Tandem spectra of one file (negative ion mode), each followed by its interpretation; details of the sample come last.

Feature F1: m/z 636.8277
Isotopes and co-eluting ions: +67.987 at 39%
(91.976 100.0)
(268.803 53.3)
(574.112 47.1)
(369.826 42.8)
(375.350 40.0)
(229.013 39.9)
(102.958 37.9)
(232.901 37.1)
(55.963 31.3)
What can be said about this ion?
Likely inorganic or metal-containing ion. (p = 0.65). RT = 1.2 min CE 27.5.

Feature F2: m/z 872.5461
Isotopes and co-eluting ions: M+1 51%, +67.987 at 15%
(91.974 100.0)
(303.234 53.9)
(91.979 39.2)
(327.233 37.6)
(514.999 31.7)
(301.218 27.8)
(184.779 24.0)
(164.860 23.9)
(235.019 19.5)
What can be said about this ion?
Tentative composition C49H79NO10P-. RT = 6.6 min CE 27.5.

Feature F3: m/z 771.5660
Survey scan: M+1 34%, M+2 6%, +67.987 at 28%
(711.542 100.0) <C40H76N2O6P- loss of C2H4O2>
(168.044 45.0) <C4H11NO4P->
(91.973 42.2)
(94.171 14.1)
(99.573 12.8)
(88.415 12.0)
Best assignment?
Lipid SM 36:3;O2 (C41H79N2O6P, [M+HCOO]-); chains and positions are not fixed. (p = 0.92). RT = 7.6 min CE 27.5.

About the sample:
Source: Mus musculus
Mass spectrometer: Thermo Q Exactive Orbitrap
Run details: material: blood plasma; medium: control diet; treatment: dimethyl fumarate; chromatography: Reversed phase; Thermo Acclaim C30 (150 x 2.1mm,3um); diet: ctrl; sample source: Plasma
Data set: Diet modulates the protective effects of dimethyl fumarate mediated by the immunometabolic neutrophil receptor HCA2 - Lipidomics
